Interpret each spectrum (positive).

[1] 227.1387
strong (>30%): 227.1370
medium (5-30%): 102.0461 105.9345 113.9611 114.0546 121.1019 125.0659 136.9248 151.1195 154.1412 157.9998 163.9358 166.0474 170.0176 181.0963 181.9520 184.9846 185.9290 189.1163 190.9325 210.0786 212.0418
Best ion formula, uncertain: C11H19N2O3+. This scan alone may not settle the call. Much of the strong signal is not assigned to this ion. Retention time: 142 s.

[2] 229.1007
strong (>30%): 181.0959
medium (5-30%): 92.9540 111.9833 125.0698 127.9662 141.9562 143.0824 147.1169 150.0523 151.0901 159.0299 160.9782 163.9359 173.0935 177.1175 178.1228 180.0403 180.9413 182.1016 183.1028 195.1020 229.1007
Likely formula C10H16N2O2S ([M+H]+, ion C10H17N2O2S+). This scan alone may not settle the call. Estimated probability 0.92. Retention time: 159 s.
Chance of each structure for C10H16N2O2S [M+H]+: cyclo(methionylpropyl), CSCCC1NC(=O)C2CCCN2C1=O: 31%; other: 69%
Assigned peaks: 229.1007 C10H17N2O2S+ precursor; 181.0959 C9H13N2O2+; 143.0824 C6H11N2O2+; 125.0698 C6H9N2O+; 111.9833 C4H2NOS+

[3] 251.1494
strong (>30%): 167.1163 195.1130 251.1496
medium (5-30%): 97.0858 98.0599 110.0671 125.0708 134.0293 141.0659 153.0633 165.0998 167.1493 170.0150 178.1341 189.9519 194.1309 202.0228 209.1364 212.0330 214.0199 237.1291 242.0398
Likely formula C12H18N4O2 ([M+H]+, ion C12H19N4O2+). This scan alone may not settle the call. Estimated probability 0.77. Retention time: 38 s.
Chance of each structure for C12H18N4O2 [M+H]+: Cyclo(histidyl-leucyl), CC(C)CC1NC(=O)C(Cc2cnc[nH]2)NC1=O: 30%; other: 70%
Assigned peaks: 251.1496 C12H19N4O2+ precursor; 195.1130 C10H15N2O2+; 178.1341 C10H16N3+; 167.1163 C9H15N2O+; 141.0659 C6H9N2O2+; 125.0708 C6H9N2O+; 98.0599 C5H8NO+

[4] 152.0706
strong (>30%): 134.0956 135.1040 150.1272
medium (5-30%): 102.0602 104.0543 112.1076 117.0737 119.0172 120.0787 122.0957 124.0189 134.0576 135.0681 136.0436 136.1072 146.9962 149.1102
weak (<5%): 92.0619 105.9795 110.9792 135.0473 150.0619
Best ion formula, uncertain: C8H10NO2+. Another ion of the same compound would help confirm this. Much of the strong signal is not assigned to this ion. Retention time: 25 s.

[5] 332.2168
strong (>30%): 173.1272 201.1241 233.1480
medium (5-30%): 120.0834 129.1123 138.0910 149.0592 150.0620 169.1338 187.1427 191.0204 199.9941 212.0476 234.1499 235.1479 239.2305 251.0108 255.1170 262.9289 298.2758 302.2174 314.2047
Precursor loses H2O to 314.2047. Tentative formulas, best first: C15H30N3O5+ (58% of fragment height). Retention time: 180 s.

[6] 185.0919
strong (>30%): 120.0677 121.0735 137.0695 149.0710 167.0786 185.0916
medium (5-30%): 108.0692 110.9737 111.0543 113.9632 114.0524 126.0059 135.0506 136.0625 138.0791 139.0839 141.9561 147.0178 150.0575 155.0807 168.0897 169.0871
Likely formula C8H12N2O3 ([M+H]+, ion C8H13N2O3+). Estimated probability 0.80. Retention time: 29 s.
Assigned peaks: 185.0916 C8H13N2O3+ precursor; 155.0807 C7H11N2O2+; 149.0710 C8H9N2O+; 137.0695 C7H9N2O+; 111.0543 C5H7N2O+

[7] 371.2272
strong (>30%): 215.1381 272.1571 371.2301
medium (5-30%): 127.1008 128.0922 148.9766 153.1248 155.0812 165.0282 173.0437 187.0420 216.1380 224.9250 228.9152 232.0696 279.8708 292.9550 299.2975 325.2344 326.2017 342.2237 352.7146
Best ion formula, uncertain: C17H31N4O5+. This scan alone may not settle the call. Retention time: 138 s.

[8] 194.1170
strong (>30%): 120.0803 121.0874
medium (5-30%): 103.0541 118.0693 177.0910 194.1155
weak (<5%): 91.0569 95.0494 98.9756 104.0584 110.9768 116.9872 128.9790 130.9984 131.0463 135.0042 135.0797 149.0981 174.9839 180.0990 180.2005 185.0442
Likely formula C11H15NO2 ([M+H]+, ion C11H16NO2+). This scan alone may not settle the call. Estimated probability 0.90. Retention time: 183 s.
Chance of each structure for C11H15NO2 [M+H]+: Ethyl L-phenylalanate, CCOC(=O)C(N)Cc1ccccc1: 31%; other: 69%
Assigned peaks: 194.1155 C11H16NO2+ precursor; 177.0910 C11H13O2+; 135.0797 C9H11O+; 120.0803 C8H10N+; 103.0541 C8H7+

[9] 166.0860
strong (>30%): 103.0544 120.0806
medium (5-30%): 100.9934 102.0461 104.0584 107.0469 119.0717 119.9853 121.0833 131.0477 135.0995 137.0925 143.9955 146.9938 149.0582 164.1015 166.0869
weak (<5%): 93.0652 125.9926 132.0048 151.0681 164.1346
Likely formula C9H11NO2 ([M+H]+, ion C9H12NO2+). This scan alone may not settle the call. Estimated probability 0.83. Retention time: 42 s.
Assigned peaks: 166.0869 C9H12NO2+ precursor; 149.0582 C9H9O2+; 131.0477 C9H7O+; 120.0806 C8H10N+; 103.0544 C8H7+

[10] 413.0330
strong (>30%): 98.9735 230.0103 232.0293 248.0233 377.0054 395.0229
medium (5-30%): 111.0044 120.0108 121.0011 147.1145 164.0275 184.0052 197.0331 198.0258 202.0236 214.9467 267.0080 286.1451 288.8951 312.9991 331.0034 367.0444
Precursor loses H2O to 395.0229. Tentative formulas, best first: C15H14ClN4O6S+ (92% of fragment height). Retention time: 39 s.

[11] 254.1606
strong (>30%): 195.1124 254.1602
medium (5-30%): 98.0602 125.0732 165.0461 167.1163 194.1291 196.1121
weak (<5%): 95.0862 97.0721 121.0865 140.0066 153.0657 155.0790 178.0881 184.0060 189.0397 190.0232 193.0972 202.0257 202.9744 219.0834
[M+H]+ of C11H19N5O2; a weak lead is Verpacamide A, NC(N)=NCCCC1NC(=O)C2CCCN2C1=O or something close to it. This scan alone may not settle the call. Estimated probability 0.61. Retention time: 36 s.
Chance of each structure for C11H19N5O2 [M+H]+: Verpacamide A, NC(N)=NCCCC1NC(=O)C2CCCN2C1=O: 61%; other: 39%
Assigned peaks: 254.1602 C11H20N5O2+ precursor; 195.1124 C10H15N2O2+; 194.1291 C10H16N3O+; 193.0972 C10H13N2O2+; 153.0657 C7H9N2O2+; 98.0602 C5H8NO+; 95.0862 C7H11+

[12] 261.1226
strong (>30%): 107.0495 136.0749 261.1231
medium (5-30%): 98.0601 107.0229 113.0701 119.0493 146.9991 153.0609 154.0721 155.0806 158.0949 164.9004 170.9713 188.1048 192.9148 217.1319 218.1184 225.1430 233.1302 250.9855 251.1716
[M+H]+ of C14H16N2O3; a weak lead is cyclo(tyrosyl-prolyl), O=C1NC(Cc2ccc(O)cc2)C(=O)N2CCCC12 or something close to it. Estimated probability 0.58. Retention time: 122 s.
Chance of each structure for C14H16N2O3 [M+H]+: cyclo(tyrosyl-prolyl), O=C1NC(Cc2ccc(O)cc2)C(=O)N2CCCC12: 58%; other: 42%
Assigned peaks: 261.1231 C14H17N2O3+ precursor; 233.1302 C13H17N2O2+; 218.1184 C13H16NO2+; 217.1319 C13H17N2O+; 188.1048 C12H14NO+; 158.0949 C11H12N+; 155.0806 C7H11N2O2+; 136.0749 C8H10NO+; 119.0493 C8H7O+; 113.0701 C5H9N2O+; 107.0495 C7H7O+; 107.0229 C5H3N2O+; 98.0601 C5H8NO+

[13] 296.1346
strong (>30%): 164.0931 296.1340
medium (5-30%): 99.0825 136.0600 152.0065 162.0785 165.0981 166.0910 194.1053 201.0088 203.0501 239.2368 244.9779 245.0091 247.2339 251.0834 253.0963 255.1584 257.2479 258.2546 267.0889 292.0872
Best ion formula, uncertain: C12H18N5O4+. This scan alone may not settle the call. Retention time: 81 s.

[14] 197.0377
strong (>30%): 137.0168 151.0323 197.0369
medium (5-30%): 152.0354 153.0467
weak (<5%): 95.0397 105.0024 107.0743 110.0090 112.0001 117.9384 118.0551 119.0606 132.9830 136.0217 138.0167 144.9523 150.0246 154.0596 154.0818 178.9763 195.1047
Precursor loses CO2 to 153.0467, CH2O2 to 151.0323, C2H4O2 to 137.0168. Tentative formulas, best first: C8H9N2O2S+ (51% of fragment height); C10H10ClO2+ (39% of fragment height). The first would be C8H8N2O2S as [M+H]+. If C8H9N2O2S+: peaks explained: 153.0467 C7H9N2S+, 151.0323 C7H7N2S+, 137.0168 C6H5N2S+, 136.0217 C7H6NS+, 119.0606 C7H7N2+. Retention time: 38 s.

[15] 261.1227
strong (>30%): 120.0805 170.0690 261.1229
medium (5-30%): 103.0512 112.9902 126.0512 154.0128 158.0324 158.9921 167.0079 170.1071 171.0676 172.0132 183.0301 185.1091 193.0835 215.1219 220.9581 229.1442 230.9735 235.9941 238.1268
Likely formula C14H16N2O3 ([M+H]+, ion C14H17N2O3+). This scan alone may not settle the call. Estimated probability 0.85. Retention time: 183 s.
Chance of each structure for C14H16N2O3 [M+H]+: cyclo(Phe-4-Hyp), O=C1C(Cc2ccccc2)N=C(O)C2CC(O)CN12: 34%; cyclo(-L-Phe-D-6-Hyp), O=C1C(Cc2ccccc2)N=C(O)C2(O)CCCN12: 3%; other: 63%
Assigned peaks: 261.1229 C14H17N2O3+ precursor; 193.0835 C11H13O3+; 120.0805 C8H10N+; 103.0512 C3H7N2O2+

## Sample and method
Species: Streptococcus pneumoniae
Instrument: maXis
Preparation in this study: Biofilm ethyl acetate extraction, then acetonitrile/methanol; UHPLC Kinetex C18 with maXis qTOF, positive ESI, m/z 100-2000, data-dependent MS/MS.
Sample: material: biofilm extract
Title: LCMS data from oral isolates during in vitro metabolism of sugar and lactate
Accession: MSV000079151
